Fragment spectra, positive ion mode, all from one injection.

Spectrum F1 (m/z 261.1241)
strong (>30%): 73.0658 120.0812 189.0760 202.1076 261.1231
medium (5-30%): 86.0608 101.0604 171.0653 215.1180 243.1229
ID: Tentative composition C14H17N2O3+. A better scan would help confirm this. Much of the strong signal is not assigned to this ion. RT = 3.0 min

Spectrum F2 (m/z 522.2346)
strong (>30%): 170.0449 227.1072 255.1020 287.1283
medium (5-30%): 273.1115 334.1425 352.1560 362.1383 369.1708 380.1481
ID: No annotation. RT = 3.0 min

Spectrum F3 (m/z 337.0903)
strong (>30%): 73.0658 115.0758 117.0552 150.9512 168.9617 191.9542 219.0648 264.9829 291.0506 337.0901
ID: Precursor loses C2H6O to 291.0506. Low-mass fragments fit 117.0552 C5H9O3+, 115.0758 C6H11O2+, 73.0658 C4H9O+. RT = 3.0 min

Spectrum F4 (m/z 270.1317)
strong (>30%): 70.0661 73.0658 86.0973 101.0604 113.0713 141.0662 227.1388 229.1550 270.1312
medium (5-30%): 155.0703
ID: Low-mass fragments fit 113.0713 C5H9N2O+, 101.0604 C5H9O2+, 86.0973 C5H12N+, 73.0658 C4H9O+, 70.0661 C4H8N+. RT = 3.0 min

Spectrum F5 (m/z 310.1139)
strong (>30%): 159.0653 [C7H11O4+]
medium (5-30%): 62.0195 73.0658 [C4H9O+] 101.0604 [C5H9O2+] 117.0550 [C5H9O3+] 141.0912 [C8H13O2+] 175.9592 178.9464 237.9594 275.1124
ID: C11H20NO9+; most likely C11H16O9 as [M+NH4]+. No structure assigned. A better scan would help confirm this. RT = 3.0 min

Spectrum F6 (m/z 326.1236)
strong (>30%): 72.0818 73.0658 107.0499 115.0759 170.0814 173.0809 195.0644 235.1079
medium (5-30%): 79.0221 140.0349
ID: Low-mass fragments fit 140.0349 C6H6NO3+, 115.0759 C6H11O2+, 107.0499 C7H7O+, 73.0658 C4H9O+. RT = 3.0 min

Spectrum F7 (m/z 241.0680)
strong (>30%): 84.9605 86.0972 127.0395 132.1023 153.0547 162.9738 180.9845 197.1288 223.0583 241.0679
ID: Precursor loses H2O to 223.0583. Low-mass fragments fit 127.0395 C6H7O3+. RT = 3.1 min

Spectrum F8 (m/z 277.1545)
strong (>30%): 120.0812 [C8H10N+] 136.0761 [C8H10NO+] 231.0144 259.0093 261.0758
medium (5-30%): 73.0658 [C4H9O+] 86.0972 [C5H12N+] 113.0601 [C6H9O2+] 217.0499 261.1211
ID: Composition C15H21N2O3+; not identified further. RT = 3.1 min

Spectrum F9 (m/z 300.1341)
strong (>30%): 120.0812 [C8H10N+] 261.1234 [C14H17N2O3+ (loss of C2HN)]
medium (5-30%): 86.0608 [C4H8NO+] 114.0554 [C5H8NO2+] 130.0655 [C9H8N+] 186.1127 282.1237 [C16H16N3O2+ (loss of H2O)] 300.1338 [C16H18N3O3+ precursor]
weak (<5%): 70.0661 [C4H8N+] 175.0869 [C10H11N2O+]
ID: Tentatively O=C1C2CC3(O)c4ccccc4NC3N2C(=O)C2CCCN12 or a related isomer (C16H17N3O3, [M+H]+). RT = 3.1 min.
Chance of each structure for C16H17N3O3 [M+H]+: O=C1C2CC3(O)c4ccccc4NC3N2C(=O)C2CCCN12, p=31%; none of these, p=69%

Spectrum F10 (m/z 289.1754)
strong (>30%): 61.0407 73.0658 [C4H9O+] 85.0405 [C3H5N2O+] 87.0561 [C3H7N2O+] 89.0354 [C2H5N2O2+] 101.0605 [C5H9O2+] 210.1492 [C12H20NO2+ (loss of CH5NO3)] 211.1444 [C11H19N2O2+ (loss of C2H6O3)] 289.1764 [C13H25N2O5+ precursor]
medium (5-30%): 129.0553 [C6H9O3+]
ID: C13H25N2O5+; most likely C13H24N2O5 as [M+H]+. No structure assigned. RT = 3.1 min

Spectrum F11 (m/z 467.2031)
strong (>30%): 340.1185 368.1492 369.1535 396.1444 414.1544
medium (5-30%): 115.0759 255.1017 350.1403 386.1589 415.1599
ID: Low-mass fragments fit 115.0759 C6H11O2+. RT = 3.2 min

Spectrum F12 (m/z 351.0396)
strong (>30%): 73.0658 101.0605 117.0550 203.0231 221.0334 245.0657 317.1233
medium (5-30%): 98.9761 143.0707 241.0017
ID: Low-mass fragments fit 143.0707 C7H11O3+, 117.0550 C5H9O3+, 101.0605 C5H9O2+, 73.0658 C4H9O+. RT = 3.2 min

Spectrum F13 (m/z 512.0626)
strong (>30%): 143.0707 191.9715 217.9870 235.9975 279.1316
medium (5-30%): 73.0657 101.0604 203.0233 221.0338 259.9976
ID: Low-mass fragments fit 143.0707 C7H11O3+, 101.0604 C5H9O2+, 73.0657 C4H9O+. RT = 3.3 min

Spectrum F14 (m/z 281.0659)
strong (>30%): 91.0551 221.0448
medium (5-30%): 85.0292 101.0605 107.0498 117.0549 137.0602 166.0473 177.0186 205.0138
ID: Precursor loses C2H4O2 to 221.0448. Tentative formulas, best first: C13H13O7+, score 0.89. Top candidate: [M+H]+ of C13H12O7. Under C13H13O7+: fragments: 221.0448 C11H9O5+, 177.0186 C9H5O4+, 137.0602 C8H9O2+, 117.0549 C5H9O3+, 107.0498 C7H7O+, 101.0605 C5H9O2+, 91.0551 C7H7+, 85.0292 C4H5O2+. RT = 3.4 min

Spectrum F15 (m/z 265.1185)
strong (>30%): 120.0813 [C8H10N+] 166.0865 [C9H12NO2+ (loss of C4H5NO2)]
medium (5-30%): 73.0658 [C4H9O+] 100.0401 [C4H6NO2+] 101.0605 [C5H9O2+] 121.0289 [C7H5O2+] 121.0847 163.0753 [C10H11O2+] 204.9652 205.0860 [C12H13O3+ (loss of CH4N2O)]
ID: Tentative composition C13H17N2O4+. The call may need more than this one scan. RT = 3.4 min

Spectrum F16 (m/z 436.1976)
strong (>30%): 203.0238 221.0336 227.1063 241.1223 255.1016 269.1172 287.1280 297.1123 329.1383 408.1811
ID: Unknown. RT = 3.4 min

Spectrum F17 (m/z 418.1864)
strong (>30%): 101.0604 [C5H9O2+] 115.0757 [C6H11O2+] 117.0550 [C5H9O3+] 121.0655 [C8H9O+] 151.0393 [C8H7O3+] 179.0341 [C9H7O4+] 255.1013 [C16H15O3+] 269.1172 [C17H17O3+] 297.1122 [C18H17O4+]
medium (5-30%): 72.0816 [C4H10N+]
ID: Tentative composition C22H28NO7+. RT = 3.4 min

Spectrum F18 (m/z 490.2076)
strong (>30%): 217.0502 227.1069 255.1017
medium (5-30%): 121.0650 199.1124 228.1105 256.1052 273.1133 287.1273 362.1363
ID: Unassigned. RT = 3.5 min

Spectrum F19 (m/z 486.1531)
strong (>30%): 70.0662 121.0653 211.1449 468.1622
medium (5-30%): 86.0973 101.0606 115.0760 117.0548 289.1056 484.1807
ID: Low-mass fragments fit 121.0653 C8H9O+, 117.0548 C5H9O3+, 115.0760 C6H11O2+, 101.0606 C5H9O2+, 86.0973 C5H12N+. RT = 3.5 min

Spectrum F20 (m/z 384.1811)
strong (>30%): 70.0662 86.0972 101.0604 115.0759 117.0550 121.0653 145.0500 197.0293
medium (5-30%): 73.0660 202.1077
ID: Low-mass fragments fit 121.0653 C8H9O+, 117.0550 C5H9O3+, 115.0759 C6H11O2+, 101.0604 C5H9O2+, 86.0972 C5H12N+. RT = 3.6 min

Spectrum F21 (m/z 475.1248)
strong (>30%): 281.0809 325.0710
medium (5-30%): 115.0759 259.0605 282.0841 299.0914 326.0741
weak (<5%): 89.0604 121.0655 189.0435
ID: Low-mass fragments fit 115.0759 C6H11O2+. RT = 3.6 min

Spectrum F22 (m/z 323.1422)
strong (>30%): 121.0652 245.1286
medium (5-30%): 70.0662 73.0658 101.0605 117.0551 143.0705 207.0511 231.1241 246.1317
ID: Low-mass fragments fit 121.0652 C8H9O+, 117.0551 C5H9O3+, 101.0605 C5H9O2+, 73.0658 C4H9O+. Tentative formulas, best first: C16H23N2O3S+, score 0.49. RT = 3.7 min

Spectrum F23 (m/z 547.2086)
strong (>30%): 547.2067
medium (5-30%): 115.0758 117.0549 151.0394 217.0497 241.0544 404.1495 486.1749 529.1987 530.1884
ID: Precursor loses H2O to 529.1987. Low-mass fragments fit 117.0549 C5H9O3+, 115.0758 C6H11O2+. RT = 3.8 min

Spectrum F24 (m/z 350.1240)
strong (>30%): 101.0605 [C5H9O2+] 117.0551 [C5H9O3+] 149.0600 [C9H9O2+]
medium (5-30%): 55.0190 [C3H3O+] 73.0658 [C4H9O+] 217.0496 [C12H9O4+] 217.0719 [C9H13O6+] 219.0655 [C12H11O4+] 245.0649 317.1234
ID: Tentative composition C17H20NO7+. RT = 3.9 min

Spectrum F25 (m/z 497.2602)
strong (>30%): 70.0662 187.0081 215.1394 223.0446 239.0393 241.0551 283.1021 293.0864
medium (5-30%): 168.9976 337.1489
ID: Low-mass fragments fit 70.0662 C4H8N+. RT = 3.9 min

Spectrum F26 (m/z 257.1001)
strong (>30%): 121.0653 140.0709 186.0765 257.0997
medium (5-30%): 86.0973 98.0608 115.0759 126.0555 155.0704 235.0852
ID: Low-mass fragments fit 126.0555 C6H8NO2+, 121.0653 C8H9O+, 115.0759 C6H11O2+, 98.0608 C5H8NO+, 86.0973 C5H12N+. RT = 3.9 min

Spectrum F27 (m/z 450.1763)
strong (>30%): 107.0498 [C7H7O+] 151.0737 170.0447 [C7H8NO4+] 217.0506 [C12H9O4+] 227.1067 [C15H15O2+] 255.1017 [C16H15O3+] 256.1056 350.1375 [C18H22O7+•] 380.1491 381.1533
ID: Tentative composition C22H28NO9+. RT = 4.0 min

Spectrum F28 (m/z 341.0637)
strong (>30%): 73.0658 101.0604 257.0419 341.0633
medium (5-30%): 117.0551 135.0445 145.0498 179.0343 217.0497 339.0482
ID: Low-mass fragments fit 117.0551 C5H9O3+, 101.0604 C5H9O2+, 73.0658 C4H9O+. Tentative formulas, best first: C16H14NaO7+, score 0.17; C10H17N2O9S+, score 0.08. RT = 4.0 min

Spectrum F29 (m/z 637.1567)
strong (>30%): 217.0497 [C12H9O4+] 259.0602 [C14H11O5+] 301.0710 [C16H13O6+]
medium (5-30%): 218.0526 235.0600 [C12H11O5+] 260.0639 283.0593 302.0746
weak (<5%): 243.0294 321.1432
ID: Tentative composition C32H29O14+. RT = 4.0 min

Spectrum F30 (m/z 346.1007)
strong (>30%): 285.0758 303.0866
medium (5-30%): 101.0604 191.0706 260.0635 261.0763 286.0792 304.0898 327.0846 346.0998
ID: Tentative formulas, best first: C17H17FN3O2S+, score 0.68. Top candidate: [M+H]+ of C17H16FN3O2S. Under C17H17FN3O2S+: fragment formulas: 261.0763 C15H14FOS+, 101.0604 C5H9O2+. RT = 4.1 min

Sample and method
Source: Fusarium fujikuroi
MS platform: Q Exactive
Study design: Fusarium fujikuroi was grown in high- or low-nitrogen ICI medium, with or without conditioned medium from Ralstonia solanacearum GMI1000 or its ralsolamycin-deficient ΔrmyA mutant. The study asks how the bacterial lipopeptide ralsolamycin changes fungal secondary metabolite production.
This injection: material: culture extract; treatment: conditioned medium of R. solanacearum ΔrmyA mutant (no ralsolamycin); medium: low-nitrogen ICI medium (6 mM NH4NO3)
Data set: Fusarium
Tags: Co-Culture 10% ICI 100% ICI
MassIVE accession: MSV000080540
